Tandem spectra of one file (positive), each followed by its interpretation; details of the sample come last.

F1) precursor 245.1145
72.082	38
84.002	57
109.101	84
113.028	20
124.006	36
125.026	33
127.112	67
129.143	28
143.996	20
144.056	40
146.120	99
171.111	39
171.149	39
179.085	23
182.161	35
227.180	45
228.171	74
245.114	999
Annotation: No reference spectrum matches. No confident formula. By mass alone: 127.112 C8H15O+, 109.101 C8H13+. Observed at 30 s.

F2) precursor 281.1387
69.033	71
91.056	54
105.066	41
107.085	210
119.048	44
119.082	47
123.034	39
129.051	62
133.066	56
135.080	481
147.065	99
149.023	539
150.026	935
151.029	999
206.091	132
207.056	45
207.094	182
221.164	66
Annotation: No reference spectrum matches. No confident formula. Losses from the precursor: C6H10O4 to 135.080. By mass alone: 107.085 C8H11+. Observed at 31 s.

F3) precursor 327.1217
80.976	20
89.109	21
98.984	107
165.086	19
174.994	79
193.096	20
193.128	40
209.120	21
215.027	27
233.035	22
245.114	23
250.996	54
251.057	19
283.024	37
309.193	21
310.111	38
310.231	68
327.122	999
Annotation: Tentative composition C12H24O8P+. Observed at 31 s.

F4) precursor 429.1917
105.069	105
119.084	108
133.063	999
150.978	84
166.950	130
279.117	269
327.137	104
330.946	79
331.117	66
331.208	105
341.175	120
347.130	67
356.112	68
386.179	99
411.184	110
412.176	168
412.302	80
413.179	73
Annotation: Tentative composition C24H29O7+. Observed at 32 s.

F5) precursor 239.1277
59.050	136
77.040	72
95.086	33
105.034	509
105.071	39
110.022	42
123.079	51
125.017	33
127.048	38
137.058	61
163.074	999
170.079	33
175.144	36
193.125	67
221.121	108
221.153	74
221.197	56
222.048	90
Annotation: Likely formula C13H18O4 ([M+H]+, ion C13H19O4+). A better scan would help confirm this. (p = 0.93). Observed at 33 s.
Fragment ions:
m/z 163.074 C10H11O2+
m/z 105.034 C7H5O+
Candidates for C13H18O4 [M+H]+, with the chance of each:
0.30 1-(2-hydroxypropoxy)propan-2-yl benzoate, CC(O)COCC(C)OC(=O)c1ccccc1
0.11 3-(3-hydroxypropoxy)propyl benzoate, O=C(OCCCOCCCO)c1ccccc1
0.05 2-(2-hydroxypropoxy)propyl benzoate, CC(O)COC(C)COC(=O)c1ccccc1
0.05 1-(1-hydroxypropan-2-yloxy)propan-2-yl benzoate, CC(CO)OCC(C)OC(=O)c1ccccc1
0.03 2-(1-hydroxypropan-2-yloxy)propyl benzoate, CC(CO)OC(C)COC(=O)c1ccccc1
0.46 not listed

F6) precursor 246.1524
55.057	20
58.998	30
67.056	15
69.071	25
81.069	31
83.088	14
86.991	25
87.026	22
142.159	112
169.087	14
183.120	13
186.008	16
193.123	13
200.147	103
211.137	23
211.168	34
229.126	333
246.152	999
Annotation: [M+H]+ of C12H23NO2S; best candidate, uncertain: 2-octyl-1,3-thiazolidine-4-carboxylic acid, CCCCCCCCC1NC(C(=O)O)CS1. Likely class: Carboxylic acids and derivatives. (p = 0.67). Observed at 33 s.
Fragment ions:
m/z 246.152 C12H24NO2S+ (precursor)
m/z 229.126 C12H21O2S+
m/z 200.147 C11H22NS+
m/z 142.159 C9H20N+
m/z 87.026 C4H7S+
m/z 86.991 C3H3OS+
m/z 81.069 C6H9+
Candidates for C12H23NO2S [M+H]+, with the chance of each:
0.67 2-octyl-1,3-thiazolidine-4-carboxylic acid, CCCCCCCCC1NC(C(=O)O)CS1
0.33 not listed

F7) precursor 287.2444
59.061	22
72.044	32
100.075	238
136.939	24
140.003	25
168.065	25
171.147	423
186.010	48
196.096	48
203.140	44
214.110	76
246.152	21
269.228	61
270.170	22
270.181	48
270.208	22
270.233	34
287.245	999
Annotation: Composition C14H31N4O2+; not identified further. A better scan would help confirm this. Observed at 33 s.

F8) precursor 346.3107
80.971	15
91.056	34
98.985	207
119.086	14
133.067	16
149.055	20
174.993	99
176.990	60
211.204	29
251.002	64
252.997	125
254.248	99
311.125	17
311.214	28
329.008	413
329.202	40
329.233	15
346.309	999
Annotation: Likely formula C23H40NO ([M]+, ion C23H40NO+). Observed at 35 s.

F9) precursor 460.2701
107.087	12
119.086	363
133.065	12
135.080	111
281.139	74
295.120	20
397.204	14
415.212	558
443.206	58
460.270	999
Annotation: Tentative composition C26H38NO6+. (p = 0.59). Observed at 36 s.
Fragment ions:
m/z 460.270 C26H38NO6+ (precursor)
m/z 415.212 C24H31O6+
m/z 281.139 C15H21O5+
m/z 135.080 C9H11O+
m/z 119.086 C9H11+

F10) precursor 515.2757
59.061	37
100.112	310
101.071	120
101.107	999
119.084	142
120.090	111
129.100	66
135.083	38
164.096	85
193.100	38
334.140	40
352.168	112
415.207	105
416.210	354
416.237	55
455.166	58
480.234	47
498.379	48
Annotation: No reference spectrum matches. No confident formula. By mass alone: 101.107 C5H13N2+, 101.071 C4H9N2O+, 100.112 C6H14N+. Observed at 37 s.

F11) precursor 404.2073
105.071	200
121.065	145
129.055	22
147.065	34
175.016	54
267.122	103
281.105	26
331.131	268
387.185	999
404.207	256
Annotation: Tentative composition C22H30NO6+. Observed at 39 s.

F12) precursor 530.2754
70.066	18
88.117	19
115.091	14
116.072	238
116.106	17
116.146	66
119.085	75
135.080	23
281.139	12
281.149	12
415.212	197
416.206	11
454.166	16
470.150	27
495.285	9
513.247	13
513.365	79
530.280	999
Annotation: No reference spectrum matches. No confident formula. By mass alone: 119.085 C9H11+, 116.072 C5H10NO2+. Observed at 40 s.

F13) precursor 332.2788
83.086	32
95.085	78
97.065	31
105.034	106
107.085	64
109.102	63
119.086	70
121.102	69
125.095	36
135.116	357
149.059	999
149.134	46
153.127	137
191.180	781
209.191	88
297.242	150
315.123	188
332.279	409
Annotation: Likely formula C18H34O4 ([M+NH4]+, ion C18H38NO4+). Observed at 48 s.

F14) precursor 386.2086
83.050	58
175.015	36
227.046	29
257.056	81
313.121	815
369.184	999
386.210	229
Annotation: Tentative composition C19H33NO5P+. (p = 0.57). Observed at 49 s.
Fragment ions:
m/z 386.210 C19H33NO5P+ (precursor)
m/z 369.184 C19H30O5P+
m/z 313.121 C15H22O5P+
m/z 257.056 C11H14O5P+

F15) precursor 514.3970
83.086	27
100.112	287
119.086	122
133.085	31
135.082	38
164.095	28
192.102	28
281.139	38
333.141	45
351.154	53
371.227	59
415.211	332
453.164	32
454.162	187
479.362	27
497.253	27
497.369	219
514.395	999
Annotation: Tentative composition C25H56NO9+. A better scan would help confirm this. Observed at 50 s.

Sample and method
Organism or sample type: Homo sapiens
Treatment: oleic acid 200 uM
Material: cultured hepatoma cells
Time: 24 h
Method: positive mode QTOF lipidomics
Strain: HuH-7 Lok
Medium: delipidated serum DMEM
Genotype: non-targeting shRNA control
Study: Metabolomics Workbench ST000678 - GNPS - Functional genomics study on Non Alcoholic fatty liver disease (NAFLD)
Tags: Metabolomics Workbench, ST000678, MS analysis
Accession: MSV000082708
